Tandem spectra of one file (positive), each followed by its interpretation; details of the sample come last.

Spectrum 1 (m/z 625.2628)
181.095:10[C7H14N2NaO2+] 278.147:9[C12H21N3NaO3+] 292.127:2 331.173:5 335.169:4 351.165:3 353.119:2 363.164:3 375.164:3 381.176:6 430.248:3 432.221:12 448.216:5 460.218:4 477.244:4 478.227:23[C20H33N5NaO7+] 487.265:5 517.276:12 531.255:5 561.265:100[C24H38N6NaO8+] 607.253:7[C25H40N6NaO8S+] 625.263:98[C25H42N6NaO9S+ precursor]
Ion formula probably C25H42N6NaO9S+. Likely class: Polypeptides. This ion alone may not settle the call. (p = 0.83). Retention 67 s.

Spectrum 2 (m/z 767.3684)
115.087:9[C5H11N2O+] 127.087:47[C6H11N2O+] 139.087:7[C7H11N2O+] 141.102:11[C7H13N2O+] 153.102:8[C8H13N2O+] 155.082:37[C7H11N2O2+] 167.082:8[C8H11N2O2+] 169.097:20[C8H13N2O2+] 181.097:4[C9H13N2O2+] 198.124:4[C9H16N3O2+] 206.092:3[C10H12N3O2+] 208.108:10[C10H14N3O2+] 212.103:9[C9H14N3O3+] 224.103:16[C10H14N3O3+] 226.119:22[C10H16N3O3+] 238.119:5[C11H16N3O3+] 242.114:12[C10H16N3O4+] 244.129:33[C10H18N3O4+] 255.144:5 268.129:3[C12H18N3O4+] 281.125:4 283.140:10 295.140:7 299.135:5 301.150:12 352.162:7 392.194:3 449.215:11 467.224:8 485.235:17 506.237:7 524.247:10 542.257:14[C22H36N7O9+] 674.325:3[C30H44N9O9+] 692.336:6[C30H46N9O10+] 767.369:100[C32H51N10O12+ precursor]
Likely formula C32H50N10O12 ([M+H]+, ion C32H51N10O12+). (p = 0.71). Retention 70 s.
Possible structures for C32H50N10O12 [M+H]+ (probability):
  CC(NC(=O)C1CCCN1C(=O)CN)C(=O)NCC(=O)N1CCCC1C(=O)NC(CO)C(=O)NCC(=O)N1CCCC1C(=O)NC(C)C(=O)NCC(=O)O (in silico) 0.12
  something else 0.88

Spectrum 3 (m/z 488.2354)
86.060:62[C4H8NO+] 86.096:3 143.082:23[C6H11N2O2+] 143.118:10[C7H15N2O+] 148.060:6[C5H10NO4+] 170.045:2 171.076:38[C7H11N2O3+] 187.071:3 189.087:3 205.082:15[C7H13N2O5+] 300.119:3 318.130:100[C12H20N3O7+]
Tentatively CC(C)CC(NC(=O)CN)C(=O)N1CC(O)CC1C(=O)NCC(=O)NC(CCC(=O)O)C(=O)O or a related isomer (C20H33N5O9, [M+H]+). Likely class: Carboxylic acids and derivatives. (p = 0.52). Retention 70 s.
Possible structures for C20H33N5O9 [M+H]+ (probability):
  CC(C)CC(NC(=O)CN)C(=O)N1CC(O)CC1C(=O)NCC(=O)NC(CCC(=O)O)C(=O)O 0.41
  CCC(C)C(NC(=O)CN)C(=O)N1CC(O)CC1C(=O)NCC(=O)NC(CCC(=O)O)C(=O)O (in silico) 0.04
  something else 0.55

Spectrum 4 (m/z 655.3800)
84.081:11[C5H10N+] 86.060:12[C4H8NO+] 86.097:30[C5H12N+] 101.108:2 114.987:1 116.071:2 127.087:7[C6H11N2O+] 129.102:17[C6H13N2O+] 130.086:5[C6H12NO2+] 131.083:1 135.830:1 143.081:6[C6H11N2O2+] 147.113:15[C6H15N2O2+] 155.082:6[C7H11N2O2+] 171.077:15[C7H11N2O3+] 209.128:1 224.139:1 226.155:20[C11H20N3O2+] 242.115:2 242.150:1 244.166:42[C11H22N3O3+] 276.728:1 286.140:2 301.186:18 355.874:1 396.224:3 414.235:54[C18H32N5O6+] 651.133:1 655.378:100[C29H51N8O9+ precursor]
Likely formula C29H50N8O9 ([M+H]+, ion C29H51N8O9+). (p = 0.83). Retention 72 s.

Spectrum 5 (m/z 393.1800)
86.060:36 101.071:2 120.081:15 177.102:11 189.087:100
Fragments with one fitting formula: 120.081 C8H10N+, 86.060 C4H8NO+. Formula candidates: C23H25N2O4+ 0.26. Retention 76 s.

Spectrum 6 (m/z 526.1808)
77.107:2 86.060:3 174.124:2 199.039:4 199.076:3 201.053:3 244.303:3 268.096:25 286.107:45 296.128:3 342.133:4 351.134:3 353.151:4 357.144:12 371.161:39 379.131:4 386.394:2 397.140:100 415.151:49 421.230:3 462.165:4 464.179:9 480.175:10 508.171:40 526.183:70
Neutral losses: H2O to 508.171, CH2O2 to 480.175, C5H7NO3 to 397.140. Formula candidates: C26H28N3O9+ 0.18. Retention 78 s.

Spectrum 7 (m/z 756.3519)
115.087:24[C5H11N2O+] 127.087:45[C6H11N2O+] 141.066:14[C6H9N2O2+] 141.102:32[C7H13N2O+] 155.081:83[C7H11N2O2+] 159.077:21[C6H11N2O3+] 169.097:29[C8H13N2O2+] 172.108:7[C7H14N3O2+] 187.072:27[C7H11N2O4+] 187.108:100[C8H15N2O3+] 212.103:7[C9H14N3O3+] 213.087:8[C9H13N2O4+] 226.119:49[C10H16N3O3+] 238.119:16[C11H16N3O3+] 244.129:60[C10H18N3O4+] 252.098:7[C11H14N3O4+] 256.130:21 270.109:16[C11H16N3O5+] 283.140:19 284.123:6[C12H18N3O5+] 309.154:8[C13H25O8+] 315.165:6[C12H27O9+] 325.151:16 327.131:12 327.166:8 366.177:31 384.189:14 412.222:51[C23H30N3O4+] 451.191:7 469.242:32 495.219:29 513.231:27 552.241:50 570.247:49 738.343:14[C31H48N9O12+] 756.350:85[C31H50N9O13+ precursor]
Ion formula probably C31H50N9O13+. (p = 0.56). Retention 79 s.

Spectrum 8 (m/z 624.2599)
117.126:1 335.167:2 381.174:6 406.206:18 451.228:4 452.212:10 454.155:1 477.243:13 549.227:9[C22H34N6NaO9+] 567.240:12 624.260:100[C24H39N7NaO11+ precursor]
Ion formula probably C24H39N7NaO11+. (p = 0.64). Retention 81 s.

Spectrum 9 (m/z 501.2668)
86.060:43[C4H8NO+] 86.096:12[C5H12N+] 101.071:5[C4H9N2O+] 129.066:5[C5H9N2O2+] 132.102:12[C6H14NO2+] 143.082:32[C6H11N2O2+] 143.118:2 171.076:92[C7H11N2O3+] 188.104:7[C7H14N3O3+] 189.087:23[C7H13N2O4+] 200.103:10[C8H14N3O3+] 203.139:14[C9H19N2O3+] 214.119:8[C9H16N3O3+] 242.114:63[C10H16N3O4+] 260.124:9[C10H18N3O5+] 260.160:6[C11H22N3O4+] 285.192:9[C13H25N4O3+] 299.134:7 313.187:4 327.201:7[C14H31O8+] 342.177:8[C14H24N5O5+] 355.198:2 370.172:15[C15H24N5O6+] 373.208:100[C16H29N4O6+]
Likely formula C21H36N6O8 ([M+H]+, ion C21H37N6O8+). This scan alone may not settle the call. (p = 0.72). Retention 81 s.

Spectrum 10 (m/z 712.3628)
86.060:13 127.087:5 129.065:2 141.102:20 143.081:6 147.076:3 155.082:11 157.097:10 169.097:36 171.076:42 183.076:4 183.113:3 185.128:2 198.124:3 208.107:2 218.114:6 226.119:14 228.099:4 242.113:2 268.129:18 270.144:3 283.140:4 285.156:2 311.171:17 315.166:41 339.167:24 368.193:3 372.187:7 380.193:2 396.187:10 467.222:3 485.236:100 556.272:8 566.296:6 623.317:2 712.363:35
Fragments with one fitting formula: 171.076 C7H11N2O3+, 169.097 C8H13N2O2+, 157.097 C7H13N2O2+, 155.082 C7H11N2O2+, 143.081 C6H11N2O2+, 141.102 C7H13N2O+, 86.060 C4H8NO+. Formula candidates: C30H50N9O11+ 0.10. Retention 81 s.

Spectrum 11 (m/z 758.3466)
111.937:2 124.860:2 127.086:5[C6H11N2O+] 155.081:5[C7H11N2O2+] 199.108:4[C9H15N2O3+] 263.104:15 320.127:4 417.181:10 423.453:2 474.204:4 487.227:11 565.709:3 590.256:4 622.700:2 652.657:2 687.307:18 736.594:3 740.344:3 758.345:100[C32H49N9NaO11+ precursor]
Ion formula probably C32H49N9NaO11+. This scan alone may not settle the call. (p = 0.76). Retention 83 s.

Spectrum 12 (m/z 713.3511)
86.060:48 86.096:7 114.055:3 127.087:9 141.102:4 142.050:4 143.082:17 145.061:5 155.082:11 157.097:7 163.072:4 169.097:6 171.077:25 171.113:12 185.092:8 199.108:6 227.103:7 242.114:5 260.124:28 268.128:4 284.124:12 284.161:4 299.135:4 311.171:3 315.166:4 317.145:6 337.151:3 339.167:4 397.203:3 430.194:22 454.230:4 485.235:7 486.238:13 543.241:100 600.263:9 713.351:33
Fragments with one fitting formula: 171.077 C7H11N2O3+, 157.097 C7H13N2O2+, 155.082 C7H11N2O2+, 145.061 C5H9N2O3+, 143.082 C6H11N2O2+, 127.087 C6H11N2O+, 86.096 C5H12N+, 86.060 C4H8NO+. Formula candidates: C35H49N6O10+ 0.23. Retention 83 s.

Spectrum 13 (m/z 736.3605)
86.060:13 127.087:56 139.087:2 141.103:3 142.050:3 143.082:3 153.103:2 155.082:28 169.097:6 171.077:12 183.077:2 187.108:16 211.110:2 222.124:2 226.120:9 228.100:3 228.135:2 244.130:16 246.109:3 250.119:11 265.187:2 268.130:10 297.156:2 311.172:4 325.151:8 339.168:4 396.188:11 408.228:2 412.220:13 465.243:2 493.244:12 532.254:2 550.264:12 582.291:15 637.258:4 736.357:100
Fragments with one fitting formula: 171.077 C7H11N2O3+, 169.097 C8H13N2O2+, 155.082 C7H11N2O2+, 143.082 C6H11N2O2+, 142.050 C6H8NO3+, 141.103 C7H13N2O+, 127.087 C6H11N2O+, 86.060 C4H8NO+. Retention 84 s.

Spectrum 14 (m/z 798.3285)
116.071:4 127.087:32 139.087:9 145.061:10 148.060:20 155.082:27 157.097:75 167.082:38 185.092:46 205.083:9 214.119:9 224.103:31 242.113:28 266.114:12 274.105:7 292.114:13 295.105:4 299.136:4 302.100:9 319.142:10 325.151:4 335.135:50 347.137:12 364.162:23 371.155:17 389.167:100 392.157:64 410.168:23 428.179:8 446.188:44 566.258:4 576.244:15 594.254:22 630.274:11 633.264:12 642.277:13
Fragments with one fitting formula: 167.082 C8H11N2O2+, 157.097 C7H13N2O2+, 155.082 C7H11N2O2+, 145.061 C5H9N2O3+, 139.087 C7H11N2O+, 127.087 C6H11N2O+. Retention 84 s.

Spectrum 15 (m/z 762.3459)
127.086:31[C6H11N2O+] 129.066:14[C5H9N2O2+] 141.066:7[C6H9N2O2+] 141.102:36[C7H13N2O+] 155.082:63[C7H11N2O2+] 166.087:15 169.097:43 183.113:18 205.065:26 210.125:8 216.099:6 226.119:41 228.134:63 238.119:15 240.134:14[C11H18N3O3+] 283.140:13 302.117:20 304.132:6 331.161:46 340.199:7 345.159:20 366.178:15 368.192:23 370.172:19 373.154:12 375.170:21 388.182:46 432.191:20 535.220:17 536.286:7 582.268:7 600.278:23 657.302:17 698.347:14[C29H48N9O11+] 744.337:16[C30H50N9O11S+] 762.345:100[C30H52N9O12S+ precursor]
Ion formula probably C30H52N9O12S+. (p = 0.63). Retention 84 s.

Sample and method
Mass spectrometer: Q Exactive
Preparation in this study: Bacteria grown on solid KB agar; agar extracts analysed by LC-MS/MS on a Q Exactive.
Run details: run type: medium control; medium: KB agar
Project: Pseud Bac interaction
